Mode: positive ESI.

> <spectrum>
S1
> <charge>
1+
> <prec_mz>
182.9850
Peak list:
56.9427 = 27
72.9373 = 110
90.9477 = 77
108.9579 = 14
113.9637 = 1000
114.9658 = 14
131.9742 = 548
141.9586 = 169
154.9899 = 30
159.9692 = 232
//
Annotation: Reads as inorganic or metal-containing ion. RT = 5.5 min

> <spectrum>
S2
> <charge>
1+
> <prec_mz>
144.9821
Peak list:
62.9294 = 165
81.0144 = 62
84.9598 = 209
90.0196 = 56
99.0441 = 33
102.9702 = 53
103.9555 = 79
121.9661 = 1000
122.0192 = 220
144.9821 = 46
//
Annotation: Reads as inorganic or metal-containing ion. RT = 5.3 min

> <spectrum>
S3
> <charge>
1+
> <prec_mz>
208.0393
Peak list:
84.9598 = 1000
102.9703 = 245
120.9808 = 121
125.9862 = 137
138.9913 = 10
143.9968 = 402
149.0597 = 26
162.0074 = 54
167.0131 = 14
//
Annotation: Probably not a sample metabolite as such: calcium adduct ion, CaC7H10N3O2+. RT = 5.4 min

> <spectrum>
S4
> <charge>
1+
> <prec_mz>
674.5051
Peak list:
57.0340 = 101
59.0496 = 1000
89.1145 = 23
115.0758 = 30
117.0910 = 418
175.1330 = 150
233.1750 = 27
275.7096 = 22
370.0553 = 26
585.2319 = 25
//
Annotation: Likely PPG (11), CC(O)COC(C)COC(C)COC(C)COC(C)COC(C)COC(C)COC(C)COC(C)COC(C)COC(C)CO (C33H68O12, [M+NH4]+). Likely class: Organooxygen compounds. RT = 5.6 min.
Structure candidates for C33H68O12 [M+NH4]+, most likely first: 82% PPG (11), CC(O)COC(C)COC(C)COC(C)COC(C)COC(C)COC(C)COC(C)COC(C)COC(C)COC(C)CO; 18% none of these
Assigned peaks: m/z 57.0340 C3H5O+; m/z 59.0496 C3H7O+; m/z 117.0910 C6H13O2+; m/z 175.1330 C9H19O3+

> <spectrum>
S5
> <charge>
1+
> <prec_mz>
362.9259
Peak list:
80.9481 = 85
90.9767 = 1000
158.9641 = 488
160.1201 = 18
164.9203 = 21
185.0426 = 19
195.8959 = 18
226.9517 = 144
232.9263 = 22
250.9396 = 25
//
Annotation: Probably not a sample metabolite as such: salt cluster ion, C5H5O10Na6+. RT = 5.5 min

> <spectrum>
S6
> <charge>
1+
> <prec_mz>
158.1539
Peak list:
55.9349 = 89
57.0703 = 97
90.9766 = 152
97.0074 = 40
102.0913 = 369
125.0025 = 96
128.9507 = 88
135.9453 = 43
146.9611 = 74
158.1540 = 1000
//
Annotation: C9H20NO+; most likely C9H19NO as [M+H]+. No structure assigned. RT = 5.4 min

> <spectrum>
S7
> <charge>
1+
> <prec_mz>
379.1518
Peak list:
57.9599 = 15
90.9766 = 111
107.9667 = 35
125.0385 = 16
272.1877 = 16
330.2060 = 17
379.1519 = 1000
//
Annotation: Tentative composition C21H24NaO5+. A better scan would help confirm this. RT = 5.9 min

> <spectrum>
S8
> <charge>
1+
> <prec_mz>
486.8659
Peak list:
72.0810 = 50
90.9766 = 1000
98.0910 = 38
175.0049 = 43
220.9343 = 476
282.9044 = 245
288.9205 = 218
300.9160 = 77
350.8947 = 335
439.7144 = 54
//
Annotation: Reads as inorganic or metal-containing ion. RT = 5.6 min

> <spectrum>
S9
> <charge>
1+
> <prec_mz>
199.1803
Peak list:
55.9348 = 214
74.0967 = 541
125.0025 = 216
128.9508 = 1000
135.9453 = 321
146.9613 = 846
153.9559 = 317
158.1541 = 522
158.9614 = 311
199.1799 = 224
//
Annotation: Tentative composition C11H23N2O+. Much of the strong signal is not assigned to this ion. RT = 5.8 min

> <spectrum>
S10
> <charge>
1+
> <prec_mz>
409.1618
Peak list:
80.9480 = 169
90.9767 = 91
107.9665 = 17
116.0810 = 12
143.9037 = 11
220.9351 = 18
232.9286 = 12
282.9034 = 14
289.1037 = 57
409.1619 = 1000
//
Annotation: Ion formula C22H26NaO6+; adduct and structure open. This ion alone may not settle the call. RT = 5.3 min

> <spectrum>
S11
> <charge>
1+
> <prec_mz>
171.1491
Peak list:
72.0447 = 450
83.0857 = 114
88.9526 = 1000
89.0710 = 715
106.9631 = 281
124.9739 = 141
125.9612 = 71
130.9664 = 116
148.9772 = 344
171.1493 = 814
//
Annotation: C9H19N2O+; most likely C9H18N2O as [M+H]+. No structure assigned. RT = 5.8 min

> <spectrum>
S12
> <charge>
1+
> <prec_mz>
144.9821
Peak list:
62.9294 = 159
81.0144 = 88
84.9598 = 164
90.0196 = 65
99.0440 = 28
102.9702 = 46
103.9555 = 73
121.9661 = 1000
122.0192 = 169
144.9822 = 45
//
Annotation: Reads as inorganic or metal-containing ion. RT = 5.8 min

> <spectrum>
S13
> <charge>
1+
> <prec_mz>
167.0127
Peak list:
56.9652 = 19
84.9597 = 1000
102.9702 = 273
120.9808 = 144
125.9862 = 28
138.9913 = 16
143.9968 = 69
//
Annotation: Reads as inorganic or metal-containing ion. RT = 5.8 min

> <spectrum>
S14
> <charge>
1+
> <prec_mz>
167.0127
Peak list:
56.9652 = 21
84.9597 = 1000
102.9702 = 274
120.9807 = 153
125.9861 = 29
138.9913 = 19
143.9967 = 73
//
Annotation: Reads as inorganic or metal-containing ion. RT = 5.3 min

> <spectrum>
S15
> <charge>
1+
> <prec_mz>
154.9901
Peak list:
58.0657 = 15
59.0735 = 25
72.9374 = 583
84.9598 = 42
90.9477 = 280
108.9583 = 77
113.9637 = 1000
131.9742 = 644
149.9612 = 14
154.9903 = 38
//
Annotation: Reads as inorganic or metal-containing ion. RT = 5.7 min

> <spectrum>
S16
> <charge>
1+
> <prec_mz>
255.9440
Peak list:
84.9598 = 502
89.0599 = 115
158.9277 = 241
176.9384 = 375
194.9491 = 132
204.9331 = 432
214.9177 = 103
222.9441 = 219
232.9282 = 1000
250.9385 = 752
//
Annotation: Reads as inorganic or metal-containing ion. RT = 5.7 min

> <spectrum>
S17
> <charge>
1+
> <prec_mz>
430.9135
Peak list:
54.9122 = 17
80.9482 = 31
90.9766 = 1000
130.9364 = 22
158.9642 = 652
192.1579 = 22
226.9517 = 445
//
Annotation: Probably not a sample metabolite as such: salt cluster ion, C6H6O12Na7+. RT = 5.8 min

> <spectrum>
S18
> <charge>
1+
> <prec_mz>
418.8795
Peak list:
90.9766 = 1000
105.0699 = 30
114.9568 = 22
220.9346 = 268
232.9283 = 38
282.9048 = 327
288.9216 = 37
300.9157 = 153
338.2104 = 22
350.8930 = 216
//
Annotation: Reads as inorganic or metal-containing ion. RT = 5.4 min

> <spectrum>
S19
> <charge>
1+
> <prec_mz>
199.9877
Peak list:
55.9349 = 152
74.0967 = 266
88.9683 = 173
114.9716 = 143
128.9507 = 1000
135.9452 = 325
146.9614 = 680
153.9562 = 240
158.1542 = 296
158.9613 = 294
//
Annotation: Reads as inorganic or metal-containing ion. RT = 5.7 min

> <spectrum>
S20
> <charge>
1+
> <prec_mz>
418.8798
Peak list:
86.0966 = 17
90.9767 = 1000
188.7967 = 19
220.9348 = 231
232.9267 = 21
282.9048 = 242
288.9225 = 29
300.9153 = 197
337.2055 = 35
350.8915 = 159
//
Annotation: Reads as inorganic or metal-containing ion. RT = 5.9 min

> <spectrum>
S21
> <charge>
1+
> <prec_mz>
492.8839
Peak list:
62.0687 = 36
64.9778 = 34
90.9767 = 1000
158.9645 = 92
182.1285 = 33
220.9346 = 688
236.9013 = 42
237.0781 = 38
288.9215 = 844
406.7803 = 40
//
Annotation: Reads as inorganic or metal-containing ion. RT = 5.4 min

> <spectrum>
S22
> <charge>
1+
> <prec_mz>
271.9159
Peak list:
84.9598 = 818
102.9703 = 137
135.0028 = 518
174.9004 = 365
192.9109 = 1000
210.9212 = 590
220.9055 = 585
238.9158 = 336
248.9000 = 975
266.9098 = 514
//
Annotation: Reads as inorganic or metal-containing ion. RT = 5.6 min

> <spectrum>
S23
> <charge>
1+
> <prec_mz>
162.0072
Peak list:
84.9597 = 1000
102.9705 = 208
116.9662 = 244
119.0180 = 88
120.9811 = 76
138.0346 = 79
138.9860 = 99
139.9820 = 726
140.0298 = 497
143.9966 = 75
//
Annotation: Reads as inorganic or metal-containing ion. RT = 5.5 min

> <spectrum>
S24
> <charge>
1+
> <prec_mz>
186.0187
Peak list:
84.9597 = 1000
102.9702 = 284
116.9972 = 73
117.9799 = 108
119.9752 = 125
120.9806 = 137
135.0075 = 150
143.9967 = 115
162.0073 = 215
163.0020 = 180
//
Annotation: Probably not a sample metabolite as such: calcium adduct ion, CaC4H8N3O3+. RT = 5.5 min

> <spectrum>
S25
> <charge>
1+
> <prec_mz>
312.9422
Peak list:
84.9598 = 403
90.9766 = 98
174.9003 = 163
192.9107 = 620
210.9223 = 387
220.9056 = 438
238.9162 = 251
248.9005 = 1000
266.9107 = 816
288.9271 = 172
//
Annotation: Reads as inorganic or metal-containing ion. RT = 5.6 min

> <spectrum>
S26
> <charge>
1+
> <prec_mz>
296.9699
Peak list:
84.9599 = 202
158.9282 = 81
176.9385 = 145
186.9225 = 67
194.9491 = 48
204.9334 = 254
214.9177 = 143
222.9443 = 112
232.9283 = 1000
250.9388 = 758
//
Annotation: Reads as inorganic or metal-containing ion. RT = 5.9 min

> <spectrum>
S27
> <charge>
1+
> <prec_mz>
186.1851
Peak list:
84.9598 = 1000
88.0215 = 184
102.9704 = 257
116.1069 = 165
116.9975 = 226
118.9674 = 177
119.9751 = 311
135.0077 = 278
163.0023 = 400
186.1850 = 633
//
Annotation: C11H24NO+; most likely C11H23NO as [M+H]+. No structure assigned. Much of the strong signal is not assigned to this ion. RT = 5.7 min

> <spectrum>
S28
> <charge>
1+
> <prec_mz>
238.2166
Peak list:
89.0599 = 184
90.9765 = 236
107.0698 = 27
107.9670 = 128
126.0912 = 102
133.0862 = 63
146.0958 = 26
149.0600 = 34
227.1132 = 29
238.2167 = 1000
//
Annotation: Tentative composition C15H28NO+. The call may need more than this one scan. RT = 5.5 min

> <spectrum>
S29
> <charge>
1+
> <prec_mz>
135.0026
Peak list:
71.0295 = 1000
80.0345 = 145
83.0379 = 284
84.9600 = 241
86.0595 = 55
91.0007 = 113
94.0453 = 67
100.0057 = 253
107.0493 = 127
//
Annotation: Formula: undetermined. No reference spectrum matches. RT = 5.5 min

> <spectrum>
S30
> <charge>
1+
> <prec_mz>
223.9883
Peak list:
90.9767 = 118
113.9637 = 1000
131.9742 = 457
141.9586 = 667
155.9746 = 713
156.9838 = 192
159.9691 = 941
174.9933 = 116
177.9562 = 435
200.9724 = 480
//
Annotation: Reads as inorganic or metal-containing ion. RT = 5.7 min

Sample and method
This injection: blank or medium control
